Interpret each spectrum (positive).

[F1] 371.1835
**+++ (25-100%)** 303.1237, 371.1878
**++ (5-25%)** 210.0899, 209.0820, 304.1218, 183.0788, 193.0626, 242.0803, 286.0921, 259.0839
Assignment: Tentatively Nc1ncnc2c1c(-c1ccc(Oc3ccccc3)cc1)cn2C1CCCC1 or a related isomer (C23H22N4O, [M+H]+). Retention time: 4.9 min.
Annotated peaks: 371.1878 C23H23N4O+ precursor; 303.1237 C18H15N4O+ (C5H8 lost); 259.0839 C17H11N2O+; 210.0899 C14H12NO+; 209.0820 C12H9N4+; 183.0788 C13H11O+
Candidates for C23H22N4O [M+H]+, with the chance of each: Nc1ncnc2c1c(-c1ccc(Oc3ccccc3)cc1)cn2C1CCCC1: 0.33; none of these: 0.67

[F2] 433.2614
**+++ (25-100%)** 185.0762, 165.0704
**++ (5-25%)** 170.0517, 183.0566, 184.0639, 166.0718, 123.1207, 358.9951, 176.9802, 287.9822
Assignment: Likely Fc1ccc(C(OCCN2CCN(CCCc3ccccc3)CC2)c2ccccc2)cc1 (C28H33FN2O, [M+H]+). Retention time: 4.6 min.
Annotated peaks: 185.0762 C13H10F+ (*C(c1ccccc1)c1ccc(F)cc1); 183.0566 C11H7N2O+
Candidates for C28H33FN2O [M+H]+, with the chance of each: Fc1ccc(C(OCCN2CCN(CCCc3ccccc3)CC2)c2ccccc2)cc1: 0.76; none of these: 0.24

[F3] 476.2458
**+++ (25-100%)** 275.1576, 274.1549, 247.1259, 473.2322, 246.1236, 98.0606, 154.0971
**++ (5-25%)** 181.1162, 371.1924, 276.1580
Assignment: Ion formula probably C26H35FNO6+. This ion alone may not settle the call. Retention time: 4.4 min.

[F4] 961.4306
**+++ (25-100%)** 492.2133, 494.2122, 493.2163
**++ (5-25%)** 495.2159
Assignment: Tentatively nefazodone, CCc1nn(CCCN2CCN(c3cccc(Cl)c3)CC2)c(=O)n1CCOc1ccccc1 (C25H32ClN5O2, [2M+Na]+). This ion alone may not settle the call. Retention time: 4.4 min.

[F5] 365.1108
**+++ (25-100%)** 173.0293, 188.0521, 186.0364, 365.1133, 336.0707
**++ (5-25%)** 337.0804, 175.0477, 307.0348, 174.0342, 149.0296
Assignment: C21H21N2S2+; most likely C21H21N2S2 as [M]+. No structure assigned. Class: Benzothiazoles. Retention time: 4.9 min.
Annotated peaks: 365.1133 C21H21N2S2+ precursor; 337.0804 C19H17N2S2+ (C2H4 lost); 307.0348 C17H11N2S2+ (C4H10 lost); 188.0521 C11H10NS+; 186.0364 C11H8NS+
Candidates for C21H21N2S2 [M]+, with the chance of each: alazanine, CCN1C(=CC=Cc2sc3ccccc3[n+]2CC)Sc2ccccc21: 0.23; none of these: 0.77

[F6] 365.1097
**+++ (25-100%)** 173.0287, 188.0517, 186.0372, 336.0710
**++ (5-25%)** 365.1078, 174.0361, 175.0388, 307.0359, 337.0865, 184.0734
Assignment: Tentatively alazanine, CCN1C(=CC=Cc2sc3ccccc3[n+]2CC)Sc2ccccc21 or a related isomer (C21H21N2S2, [M]+). Retention time: 4.8 min.
Annotated peaks: 307.0359 C17H11N2S2+ (C4H10 lost); 188.0517 C11H10NS+; 186.0372 C11H8NS+; 174.0361 C10H8NS+
Candidates for C21H21N2S2 [M]+, with the chance of each: alazanine, CCN1C(=CC=Cc2sc3ccccc3[n+]2CC)Sc2ccccc21: 0.10; none of these: 0.90

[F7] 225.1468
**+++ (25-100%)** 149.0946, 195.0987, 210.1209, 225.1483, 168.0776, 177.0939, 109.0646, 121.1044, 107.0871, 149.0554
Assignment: Ion formula probably C13H21O3+. A better scan would help confirm this. Much of the strong signal is not assigned to this ion. Retention time: 4.7 min.

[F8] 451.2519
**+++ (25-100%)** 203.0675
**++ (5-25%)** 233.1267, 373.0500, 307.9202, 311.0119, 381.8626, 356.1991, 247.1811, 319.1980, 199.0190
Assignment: Tentatively Vanoxerine, Fc1ccc(C(OCCN2CCN(CCCc3ccccc3)CC2)c2ccc(F)cc2)cc1 (C28H32F2N2O, [M+H]+). Much of the strong signal is not assigned to this ion. Retention time: 5.0 min.

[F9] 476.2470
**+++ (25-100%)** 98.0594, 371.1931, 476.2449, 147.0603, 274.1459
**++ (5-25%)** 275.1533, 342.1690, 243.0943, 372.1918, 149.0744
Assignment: Likely Fluspirilen, O=C1NCN(c2ccccc2)C12CCN(CCCC(c1ccc(F)cc1)c1ccc(F)cc1)CC2 (C29H31F2N3O, [M+H]+). Retention time: 4.4 min.
Annotated peaks: 476.2449 C29H32F2N3O+ precursor; 342.1690 C21H22F2NO+; 243.0943 C14H12FN2O+; 149.0744 C10H10F+; 98.0594 C5H8NO+
Candidates for C29H31F2N3O [M+H]+, with the chance of each: Fluspirilen, O=C1NCN(c2ccccc2)C12CCN(CCCC(c1ccc(F)cc1)c1ccc(F)cc1)CC2: 0.82; O=C1NNC(c2ccccc2)C12CCN(CCCC(c1ccc(F)cc1)c1ccc(F)cc1)CC2: 0.04; none of these: 0.14

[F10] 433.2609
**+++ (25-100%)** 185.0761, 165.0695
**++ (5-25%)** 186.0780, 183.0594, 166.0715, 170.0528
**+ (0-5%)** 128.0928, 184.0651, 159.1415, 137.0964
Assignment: Tentatively Fc1ccc(C(OCCN2CCN(CCCc3ccccc3)CC2)c2ccccc2)cc1 (C28H33FN2O, [M+H]+). Class: Benzene and substituted derivatives. Retention time: 4.6 min.
Annotated peaks: 185.0761 C13H10F+; 183.0594 C13H8F+
Candidates for C28H33FN2O [M+H]+, with the chance of each: Fc1ccc(C(OCCN2CCN(CCCc3ccccc3)CC2)c2ccccc2)cc1: 0.67; none of these: 0.33

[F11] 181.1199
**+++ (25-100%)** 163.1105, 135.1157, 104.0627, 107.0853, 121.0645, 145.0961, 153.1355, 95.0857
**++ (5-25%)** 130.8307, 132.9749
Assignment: Ion formula probably C11H17O2+. Retention time: 4.4 min.
Annotated peaks: 163.1105 C11H15O+ (H2O lost); 135.1157 C10H15+ (CH2O2 lost); 121.0645 C8H9O+ (C3H8O lost); 107.0853 C8H11+ (C3H6O2 lost); 95.0857 C7H11+ (C4H6O2 lost)
Candidates for C11H16O2 [M+H]+, with the chance of each: Dihydroactinidiolide, CC1(C)CCCC2(C)OC(=O)C=C12: 0.30; 3-ethyl-3-methyl-4,5,6,7-tetrahydro-2-benzofuran-1-one, CCC1(C)OC(=O)C2=C1CCCC2: 0.04; none of these: 0.66

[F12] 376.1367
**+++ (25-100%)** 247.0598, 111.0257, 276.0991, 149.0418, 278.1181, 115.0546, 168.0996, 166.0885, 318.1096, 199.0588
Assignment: Likely Tiagabine, Cc1ccsc1C(=CCCN1CCCC(C(=O)O)C1)c1sccc1C (C20H25NO2S2, [M+H]+). Retention time: 4.3 min.
Annotated peaks: 278.1181 C15H20NO2S+ (*C(=CCCN1CCCC(C(=O)O)C1)c1sccc1C); 247.0598 C14H15S2+ (*CCC=C(c1sccc1C)c1sccc1C); 168.0996 C9H14NO2+; 166.0885 C6H16NO2S+; 149.0418 C9H9S+; 115.0546 C9H7+; 111.0257 C6H7S+
Candidates for C20H25NO2S2 [M+H]+, with the chance of each: Tiagabine, Cc1ccsc1C(=CCCN1CCCC(C(=O)O)C1)c1sccc1C: 0.89; none of these: 0.11

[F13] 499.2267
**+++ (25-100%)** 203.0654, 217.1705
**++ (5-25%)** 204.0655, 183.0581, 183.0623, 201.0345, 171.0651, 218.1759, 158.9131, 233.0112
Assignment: Likely JJC8-088, O=S(CCN1CCN(CC(O)Cc2ccccc2)CC1)C(c1ccc(F)cc1)c1ccc(F)cc1 (C28H32F2N2O2S, [M+H]+). Retention time: 5.0 min.
Annotated peaks: 204.0655 C9H12F2NS+
Candidates for C28H32F2N2O2S [M+H]+, with the chance of each: JJC8-088, O=S(CCN1CCN(CC(O)Cc2ccccc2)CC1)C(c1ccc(F)cc1)c1ccc(F)cc1: 0.71; none of these: 0.29

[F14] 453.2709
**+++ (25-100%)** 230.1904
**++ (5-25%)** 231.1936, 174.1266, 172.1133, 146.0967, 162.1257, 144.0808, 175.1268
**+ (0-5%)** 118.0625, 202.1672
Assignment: Likely Repaglinide, CCOc1cc(CC(=O)NC(CC(C)C)c2ccccc2N2CCCCC2)ccc1C(=O)O (C27H36N2O4, [M+H]+). Retention time: 4.5 min.
Annotated peaks: 230.1904 C16H24N+ (*C(CC(C)C)c1ccccc1N1CCCCC1); 174.1266 C12H16N+; 172.1133 C12H14N+; 162.1257 C11H16N+ (*c1ccccc1N1CCCCC1); 146.0967 C10H12N+; 144.0808 C10H10N+
Candidates for C27H36N2O4 [M+H]+, with the chance of each: Repaglinide, CCOc1cc(CC(=O)NC(CC(C)C)c2ccccc2N2CCCCC2)ccc1C(=O)O: 0.80; CCCCC(NC(=O)Cc1ccc(C(=O)O)c(OCC)c1)c1ccccc1N1CCCCC1: 0.04; CCOc1cc(C(=O)O)ccc1CC(=O)NC(CC(C)C)c1ccccc1N1CCCCC1: 0.04; none of these: 0.12

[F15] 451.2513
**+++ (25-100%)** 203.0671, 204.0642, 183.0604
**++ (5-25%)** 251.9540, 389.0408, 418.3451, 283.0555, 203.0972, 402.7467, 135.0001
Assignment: Tentatively Vanoxerine, Fc1ccc(C(OCCN2CCN(CCCc3ccccc3)CC2)c2ccc(F)cc2)cc1 (C28H32F2N2O, [M+H]+). Retention time: 4.9 min.

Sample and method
Instrument: maXis
This injection: extract: methanol; run type: standard; dose: 10 µM
Study: NIH Pharmacologically Active Library
Accession: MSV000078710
